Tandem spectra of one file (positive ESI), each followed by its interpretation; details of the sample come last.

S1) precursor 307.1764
177.0540  999 "C10H9O3+" | 145.0293  385 | 305.1574  174 | 146.0284  116 | 117.0321  101 | 178.0551  86 | 248.1336  77 | 305.1316  59
149.0558  52 | 213.8869  51 | 307.1732  50 "precursor" | 196.0303  44 | 232.1108  44
Interpretation: Tentatively Feruloyl agmatine, COc1cc(C=CC(=O)NCCCCNC(=N)N)ccc1O or a related isomer (C15H22N4O3, [M+H]+). A better scan would help confirm this. It comes off at 0.8 min.
Chance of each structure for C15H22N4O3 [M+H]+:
Feruloyl agmatine, COc1cc(C=CC(=O)NCCCCNC(=N)N)ccc1O: 45%
COc1cc(C=CC(=O)NC(N)=NCCCCN)ccc1O: 3%
other: 52%

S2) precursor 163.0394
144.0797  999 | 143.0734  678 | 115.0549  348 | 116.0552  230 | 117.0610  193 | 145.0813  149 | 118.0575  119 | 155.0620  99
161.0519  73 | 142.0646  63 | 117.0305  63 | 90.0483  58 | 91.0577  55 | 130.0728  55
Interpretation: Formula: undetermined. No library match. It comes off at 0.8 min.

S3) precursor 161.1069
144.0799  999 "C10H10N+ (loss of NH3)" | 143.0718  699 "C10H9N+•" | 117.0688  379 "C9H9+ (loss of CH4N2)" | 115.0546  327 "C9H7+ (loss of CH6N2)" | 145.0836  260 | 155.0575  225 | 91.0519  126 | 128.0559  94
142.0664  92 | 116.0564  81 | 156.0624  46 | 103.0515  37 | 118.0555  36 | 146.0616  35
Interpretation: [M+H]+ of C10H12N2, probably Tryptamine, NCCc1c[nH]c2ccccc12. It comes off at 0.8 min.
Chance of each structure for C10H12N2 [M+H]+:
Tryptamine, NCCc1c[nH]c2ccccc12: 83%
other: 17%

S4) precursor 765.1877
463.1383  999 "C26H23O8+" | 765.1810  989 "precursor" | 464.1430  173 | 677.9605  71 | 331.0982  56 "C12H20NaO9+" | 145.0523  47 | 445.1282  43 | 622.0186  42
602.0138  39 | 465.1418  34 | 541.9922  33 | 243.0423  32 | 317.0739  29 | 722.9540  28
Interpretation: [M+Na]+ of C32H38O20; probably quercetin 3-(2G-xylosylrutinoside), CC1OC(OCC2OC(Oc3c(-c4ccc(O)c(O)c4)oc4cc(O)cc(O)c4c3=O)C(OC3OCC(O)C(O)C3O)C(O)C2O)C(O)C(O)C1O or a near isomer. A better scan would help confirm this. It comes off at 1.2 min.
Chance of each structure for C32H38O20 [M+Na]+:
quercetin 3-(2G-xylosylrutinoside), CC1OC(OCC2OC(Oc3c(-c4ccc(O)c(O)c4)oc4cc(O)cc(O)c4c3=O)C(OC3OCC(O)C(O)C3O)C(O)C2O)C(O)C(O)C1O: 5%
CC1OC(OCC2OC(Oc3c(-c4ccc(O)c(O)c4)oc4cc(O)cc(O)c4c3=O)C(OC3OCC(O)(CO)C3O)C(O)C2O)C(O)C(O)C1O: 4%
Helicianeoide B, CC1OC(Oc2c(-c3ccc(O)c(O)c3)oc3cc(O)cc(O)c3c2=O)C(OC2OC(COC3OCC(O)C(O)C3O)C(O)C(O)C2O)C(O)C1O: 3%
other: 88%

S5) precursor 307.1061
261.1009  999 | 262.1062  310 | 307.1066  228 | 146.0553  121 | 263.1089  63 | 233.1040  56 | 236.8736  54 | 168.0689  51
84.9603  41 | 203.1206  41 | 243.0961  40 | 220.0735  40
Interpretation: Mass differences fit CH2O2 to 261.1009. Ranked ion formulas (unconfirmed): C12H20ClN2O5+ (66% of fragment height). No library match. It comes off at 2.0 min.

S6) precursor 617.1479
617.1443  999 "precursor" | 331.0990  599 "C12H20NaO9+" | 287.0519  189 "C13H12NaO6+" | 540.0013  112 | 309.0353  94 "C15H10NaO6+" | 308.0263  76 | 332.0990  70 | 471.0851  46
288.0559  39 | 361.0136  38 | 558.0127  36 | 393.9768  33 | 477.9962  30 | 476.0005  29
Interpretation: Tentatively Kaempferol-7-O-neohesperidoside, CC1OC(OC2C(Oc3cc(O)c4c(=O)c(O)c(-c5ccc(O)cc5)oc4c3)OC(CO)C(O)C2O)C(O)C(O)C1O or a related isomer (C27H30O15, [M+Na]+). It comes off at 2.1 min.
Chance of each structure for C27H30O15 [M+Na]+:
Veronicastroside, CC1OC(OC2C(Oc3cc(O)c4c(=O)cc(-c5ccc(O)c(O)c5)oc4c3)OC(CO)C(O)C2O)C(O)C(O)C1O: 11%
Kaempferol-7-O-neohesperidoside, CC1OC(OC2C(Oc3cc(O)c4c(=O)c(O)c(-c5ccc(O)cc5)oc4c3)OC(CO)C(O)C2O)C(O)C(O)C1O: 6%
Luteolin 7-rutinoside, CC1OC(OCC2OC(Oc3cc(O)c4c(=O)cc(-c5ccc(O)c(O)c5)oc4c3)C(O)C(O)C2O)C(O)C(O)C1O: 5%
Cyanidin 3-O-rutinoside, CC1OC(OCC2OC(Oc3cc4c(O)cc(=O)cc-4oc3-c3ccc(O)c(O)c3)C(O)C(O)C2O)C(O)C(O)C1O: 3%
other: 75%

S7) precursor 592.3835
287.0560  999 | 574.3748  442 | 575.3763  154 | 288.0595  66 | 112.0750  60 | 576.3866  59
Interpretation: Likely formula C33H53NO8 ([M+H]+, ion C33H54NO8+). It comes off at 2.1 min.

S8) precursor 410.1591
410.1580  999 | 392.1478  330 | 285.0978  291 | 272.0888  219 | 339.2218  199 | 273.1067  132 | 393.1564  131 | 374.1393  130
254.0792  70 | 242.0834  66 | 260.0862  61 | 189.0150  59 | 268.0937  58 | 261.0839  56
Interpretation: Ion formula C23H24NO6+; adduct and structure open. A better scan would help confirm this. It comes off at 2.2 min.

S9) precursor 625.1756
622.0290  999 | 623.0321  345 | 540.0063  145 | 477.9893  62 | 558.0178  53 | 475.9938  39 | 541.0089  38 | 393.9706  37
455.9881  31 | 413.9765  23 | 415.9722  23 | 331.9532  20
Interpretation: Ion formula C28H33O16+; adduct and structure open. Some main peaks are unassigned, so the spectrum may be mixed. It comes off at 2.2 min.

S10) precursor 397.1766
190.0864  999 "C11H12NO2+" | 351.1701  767 "C21H23N2O3+ (loss of CH2O2)" | 352.1711  189 | 118.0656  176 "C8H8N+" | 191.0919  149 | 164.0715  136 | 115.9602  118 | 133.9702  108
144.0836  81 | 117.0701  75 "C9H9+" | 247.9344  62 | 337.2047  59 | 397.1776  57 "precursor" | 339.2238  55
Interpretation: Tentatively Benazeprilat, O=C(O)CN1C(=O)C(NC(CCc2ccccc2)C(=O)O)CCc2ccccc21 or a related isomer (C22H24N2O5, [M+H]+). A better scan would help confirm this. It comes off at 2.3 min.
Chance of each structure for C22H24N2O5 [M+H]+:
Benazeprilat, O=C(O)CN1C(=O)C(NC(CCc2ccccc2)C(=O)O)CCc2ccccc21: 52%
other: 48%

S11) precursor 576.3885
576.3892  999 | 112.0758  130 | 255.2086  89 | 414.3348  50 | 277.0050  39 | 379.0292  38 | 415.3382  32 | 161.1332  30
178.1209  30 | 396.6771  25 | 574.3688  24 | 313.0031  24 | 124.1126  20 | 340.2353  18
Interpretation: Ion formula C33H54NO7+; adduct and structure open. A better scan would help confirm this. It comes off at 2.3 min.

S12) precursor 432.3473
414.3363  999 "C27H44NO2+ (loss of H2O)" | 415.3382  251 | 112.0755  123 "C6H10NO+" | 273.2220  98 "C19H29O+" | 161.1326  80 "C12H17+" | 255.2103  74 "C19H27+" | 416.3420  37 | 124.1127  28
274.2254  27
Interpretation: Tentatively CC1CNC2C(C)C3C(CC4C5CCC6CC(O)CCC6(C)C5CCC43C)OC2(O)C1 or a related isomer (C27H45NO3, [M+H]+). It comes off at 2.3 min.
Chance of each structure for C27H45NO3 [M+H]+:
CC1CNC2C(C)C3C(CC4C5CCC6CC(O)CCC6(C)C5CCC43C)OC2(O)C1: 19%
CC1CNC2(CC1O)OC1CC3C4CCC5CC(O)CCC5(C)C4CCC3(C)C1C2C: 6%
Peimine, CC1CCC2N(C1)CC1C3CC4C(CC(O)C5CC(O)CCC54C)C3CCC1C2(C)O: 3%
other: 72%

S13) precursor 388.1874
191.0703  999 "C11H11O3+" | 133.0656  521 | 388.1873  492 "precursor" | 107.0492  99 "C7H7O+" | 173.0530  99 | 192.0737  95 | 353.1535  90 | 370.1718  90
99.0441  89 "C5H7O2+" | 191.0356  84 | 83.0609  83 "C4H7N2+" | 112.0846  81 | 123.1097  76 | 371.1604  69 "C20H23N2O5+ (loss of NH3)"
Interpretation: Likely formula C20H25N3O5 ([M+H]+, ion C20H26N3O5+). It comes off at 2.3 min.

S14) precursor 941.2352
941.2330  999 "precursor" | 639.1893  483 | 640.1942  173 | 177.0547  159 "C10H9O3+" | 641.1989  90 | 167.0368  41 | 331.1086  38 "C23H16NaO+" | 339.2170  33 "C19H31O5+"
303.0506  32 "C15H11O7+" | 653.3633  29 | 391.9789  28 | 510.4938  28 | 324.0283  27 | 633.1543  27 "C31H30NaO13+"
Interpretation: Likely formula C42H46O23 ([M+Na]+, ion C42H46NaO23+). It comes off at 2.5 min.
Chance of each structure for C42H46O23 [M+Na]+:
COc1cc(C=CC(=O)OCC2(O)COC(OC3C(Oc4c(-c5ccc(O)c(O)c5)oc5cc(O)cc(O)c5c4=O)OC(COC4OC(C)C(O)C(O)C4O)C(O)C3O)C2O)ccc1O: 9%
CC1OC(OCC2OC(Oc3c(-c4ccc(O)c(O)c4)oc4cc(O)cc(O)c4c3=O)C(OC3OC(COC(=O)C=Cc4ccc(O)cc4)C(O)C(O)C3O)C(O)C2O)C(O)C(O)C1O: 4%
other: 87%

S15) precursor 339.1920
164.0699  999 "C9H10NO2+" | 136.0756  635 "C8H10NO+" | 137.0780  121 | 182.0796  90 | 126.0925  60 | 165.0702  57 "C13H9+" | 164.0393  52 | 281.0986  50
122.0648  47 | 185.1300  47 | 311.1017  40
Interpretation: Tentative composition C17H27N2O5+. This ion alone may not settle the call. It comes off at 2.5 min.

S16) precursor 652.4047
592.3809  999 "C33H54NO8+ (loss of C2H4O2)" | 652.4064  542 "precursor" | 255.2118  460 | 593.3849  315 | 574.3732  296 "C33H52NO7+ (loss of C2H6O3)" | 545.3486  268 "C32H49O7+" | 435.2740  201 "C25H39O6+" | 634.3917  157 "C35H56NO9+ (loss of H2O)"
161.1333  110 | 575.3764  105 | 546.3559  103 "C32H50O7+•" | 178.1241  91 | 594.3896  84 | 256.2162  77
Interpretation: Likely formula C35H57NO10 ([M+H]+, ion C35H58NO10+). It comes off at 2.6 min.
Chance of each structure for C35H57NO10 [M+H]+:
CC(=O)OC1CC(CO)CNC12OC1CC3C4CCC5CC(OC6OC(CO)C(O)C(O)C6O)CCC5(C)C4CCC3(C)C1C2C (in silico): 21%
other: 79%

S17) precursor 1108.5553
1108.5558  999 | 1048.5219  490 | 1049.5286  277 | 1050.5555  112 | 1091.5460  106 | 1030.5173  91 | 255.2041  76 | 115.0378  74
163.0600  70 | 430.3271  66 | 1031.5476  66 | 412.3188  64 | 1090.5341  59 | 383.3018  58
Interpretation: Tentative composition C52H86NO24+. This ion alone may not settle the call. It comes off at 2.6 min.

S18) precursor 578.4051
578.4044  999 "precursor" | 255.2102  185 "C19H27+" | 560.3946  106 "C33H54NO6+ (loss of H2O)" | 161.1319  76 "C12H17+" | 435.2734  55 "C25H39O6+" | 256.2150  46 | 561.3990  38 | 273.2222  26
147.1163  21 "C11H15+" | 114.0913  18 "C6H12NO+" | 159.1158  15 "C12H15+" | 126.1269  12 "C8H16N+" | 562.4017  10 | 173.1344  10
Interpretation: [M+H]+ of C33H55NO7; probably CC1CCC2(NC1)OC1CC3C4CCC5CC(OC6OC(CO)C(O)C(O)C6O)CCC5(C)C4CCC3(C)C1C2C or a near isomer. It comes off at 2.6 min.
Chance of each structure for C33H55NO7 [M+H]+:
CC1CCC2(NC1)OC1CC3C4CCC5CC(OC6OC(CO)C(O)C(O)C6O)CCC5(C)C4CCC3(C)C1C2C: 71%
other: 29%

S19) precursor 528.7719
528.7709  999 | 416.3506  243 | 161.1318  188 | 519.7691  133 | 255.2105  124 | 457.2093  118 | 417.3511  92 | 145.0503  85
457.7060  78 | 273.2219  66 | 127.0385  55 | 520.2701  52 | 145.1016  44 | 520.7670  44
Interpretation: By mass alone: 161.1318 C12H17+, 145.1016 C11H13+. Formula: undetermined. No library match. It comes off at 2.6 min.

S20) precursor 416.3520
416.3518  999 "precursor" | 273.2222  313 "C19H29O+" | 161.1312  256 "C12H17+" | 255.2108  179 "C19H27+" | 398.3388  150 "C27H44NO+ (loss of H2O)" | 147.1159  51 "C11H15+" | 274.2224  49 | 399.3480  41 "C27H45NO+•"
133.0961  38 | 114.0897  36 | 162.1324  31 | 256.2133  31 | 177.1312  23 | 126.1284  22 "C8H16N+"
Interpretation: Tentatively Tomatidine, CC1CCC2(NC1)OC1CC3C4CCC5CC(O)CCC5(C)C4CCC3(C)C1C2C or a related isomer (C27H45NO2, [M+H]+). A better scan would help confirm this. It comes off at 2.6 min.
Chance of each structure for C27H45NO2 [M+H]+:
Tomatidine, CC1CCC2(NC1)OC1CC3C4CCC5CC(O)CCC5(C)C4CCC3(C)C1C2C: 30%
CC1=C(CCC(C)CN)OC2CC3C4CCC5CC(O)CCC5(C)C4CCC3(C)C12: 3%
other: 67%

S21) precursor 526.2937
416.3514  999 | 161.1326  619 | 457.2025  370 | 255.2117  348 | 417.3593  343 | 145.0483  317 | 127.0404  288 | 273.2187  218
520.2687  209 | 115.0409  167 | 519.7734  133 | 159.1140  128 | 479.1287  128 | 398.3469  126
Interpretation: By mass alone: 161.1326 C12H17+. Formula: undetermined. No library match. It comes off at 2.6 min.

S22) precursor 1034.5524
1034.5564  999 "precursor" | 416.3469  209 | 398.3387  88 | 1032.5386  75 | 622.0275  65 | 145.0502  58 "C6H9O4+" | 1031.4945  57 | 273.2269  51
413.2614  48 | 578.4006  45 | 127.0375  44 | 145.1310  44 | 255.2146  42 | 947.1152  42
Interpretation: Tentatively CC1CCC2(NC1)OC1CC3C4CCC5CC(OC6OC(CO)C(OC7OC(CO)C(OC8OCC(O)C(O)C8O)C(O)C7OC7OC(CO)C(O)C(O)C7O)C(O)C6O)CCC5(C)C4CCC3(C)C1C2C or a related isomer (C50H83NO21, [M+H]+). It comes off at 2.7 min.
Chance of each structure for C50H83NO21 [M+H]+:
Tomatine, CC1CCC2(NC1)OC1CC3C4CCC5CC(OC6OC(CO)C(OC7OC(CO)C(O)C(OC8OCC(O)C(O)C8O)C7OC7OC(CO)C(O)C(O)C7O)C(O)C6O)CCC5(C)C4CCC3(C)C1C2C: 30%
CC1CCC2(NC1)OC1CC3C4CCC5CC(OC6OC(CO)C(OC7OC(CO)C(OC8OCC(O)C(O)C8O)C(O)C7OC7OC(CO)C(O)C(O)C7O)C(O)C6O)CCC5(C)C4CCC3(C)C1C2C: 10%
CC1CCC2(NC1)OC1CC3C4CCC5CC(OC6OC(CO)C(OC7OC(CO)C(O)C(OC8OCC(O)C(O)C8O)C7O)C(O)C6OC6OC(CO)C(O)C(O)C6O)CCC5(C)C4CCC3(C)C1C2C: 5%
CC1CCC2(NC1)OC1CC3C4CCC5CC(OC6OC(CO)C(OC7OC(CO)C(O)C(O)C7OC7OC(CO)C(O)C(O)C7O)C(OC7OCC(O)C(O)C7O)C6O)CCC5(C)C4CCC3(C)C1C2C: 4%
CC1CCC2(NC1)OC1CC3C4CCC5CC(C6(OC7OC(CO)C(O)C(O)C7O)OC(CO)C(O)C(OC7OC(CO)C(O)C(O)C7O)C6OC6OCC(O)C(O)C6O)CCC5(C)C4CCC3(C)C1C2C: 3%
other: 48%

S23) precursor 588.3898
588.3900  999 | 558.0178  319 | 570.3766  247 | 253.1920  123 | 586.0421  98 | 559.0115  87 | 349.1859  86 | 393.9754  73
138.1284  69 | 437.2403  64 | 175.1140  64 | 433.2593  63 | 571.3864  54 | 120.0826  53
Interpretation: Tentative composition C34H54NO7+. It comes off at 2.7 min.

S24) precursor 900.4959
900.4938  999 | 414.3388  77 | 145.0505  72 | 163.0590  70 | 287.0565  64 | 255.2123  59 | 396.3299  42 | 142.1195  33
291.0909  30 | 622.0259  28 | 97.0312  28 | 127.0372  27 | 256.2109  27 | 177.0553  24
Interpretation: Tentative composition C45H74NO17+. A better scan would help confirm this. It comes off at 2.7 min.

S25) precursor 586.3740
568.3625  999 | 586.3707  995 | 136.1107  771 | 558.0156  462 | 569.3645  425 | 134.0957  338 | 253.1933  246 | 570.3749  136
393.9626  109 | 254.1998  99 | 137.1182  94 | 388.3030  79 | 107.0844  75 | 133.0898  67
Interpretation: Likely formula C34H51NO7 ([M+H]+, ion C34H52NO7+). It comes off at 2.7 min.

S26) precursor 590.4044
590.4037  999 "precursor" | 255.2094  873 "C19H27+" | 140.1063  432 "C8H14NO+" | 574.3719  366 "C33H52NO7+ (loss of CH4)" | 588.3886  291 | 161.1313  271 "C12H17+" | 435.2731  261 "C25H39O6+" | 256.2147  235
572.3898  209 | 571.3766  129 | 253.1922  129 | 570.3787  123 | 147.1196  117 | 573.3965  103
Interpretation: Likely formula C34H55NO7 ([M+H]+, ion C34H56NO7+). It comes off at 2.8 min.

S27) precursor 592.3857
255.2101  999 "C19H27+" | 140.1064  548 "C8H14NO+" | 590.4001  399 | 589.3879  286 | 435.2715  280 "C25H39O6+" | 256.2141  277 | 574.3685  273 | 571.3840  189
572.3890  187 | 161.1327  182 "C12H17+" | 575.3759  165 | 273.2230  112 | 136.1114  106 "C9H14N+" | 592.3902  106 "precursor"
Interpretation: Likely formula C33H53NO8 ([M+H]+, ion C33H54NO8+). A better scan would help confirm this. It comes off at 2.8 min.
Chance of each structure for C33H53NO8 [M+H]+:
CC1CNC2(OC3CC4C5CCC6CC(OC7OC(CO)C(O)C(O)C7O)CCC6(C)C5CCC4(C)C3C2C)C(=O)C1 (in silico): 11%
other: 89%

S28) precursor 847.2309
303.0494  999 "C15H11O7+" | 304.0521  227 | 539.1251  126 "C20H27O17+" | 97.0314  121 | 181.0551  82 | 622.0267  70 | 237.0725  69 | 129.1002  67
369.0597  63 "C19H13O8+" | 151.0794  56 | 267.1620  55 | 161.0978  52 | 290.1296  52 | 337.0986  52 "C9H21O13+"
Interpretation: Tentative composition C39H43O21+. It comes off at 2.9 min.
Chance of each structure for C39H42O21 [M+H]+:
CC1OC(OCC2OC(Oc3c(-c4ccc(O)c(O)c4)oc4cc(O)cc(O)c4c3=O)C(OC3OCC(O)(COC(=O)c4ccccc4)C3O)C(O)C2O)C(O)C(O)C1O: 22%
other: 78%

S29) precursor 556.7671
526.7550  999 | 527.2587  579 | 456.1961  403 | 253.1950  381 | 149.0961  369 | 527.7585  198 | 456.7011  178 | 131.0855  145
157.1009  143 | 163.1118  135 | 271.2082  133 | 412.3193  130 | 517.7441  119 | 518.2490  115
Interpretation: Mass differences fit CH2O to 526.7550. By mass alone: 163.1118 C11H15O+, 157.1009 C12H13+, 149.0961 C10H13O+, 131.0855 C10H11+. Formula: undetermined. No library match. It comes off at 3.0 min.

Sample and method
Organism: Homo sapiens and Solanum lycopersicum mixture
Acquired on: maXis
Study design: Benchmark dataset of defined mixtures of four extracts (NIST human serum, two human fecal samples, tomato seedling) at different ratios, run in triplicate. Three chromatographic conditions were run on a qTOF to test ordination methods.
Run details: extract: 70/30 methanol/water, SPE Oasis HLB; material: mixture of human serum (NIST SRM 1950), human fecal extracts and tomato seedling extract; serum percent: 0
Study: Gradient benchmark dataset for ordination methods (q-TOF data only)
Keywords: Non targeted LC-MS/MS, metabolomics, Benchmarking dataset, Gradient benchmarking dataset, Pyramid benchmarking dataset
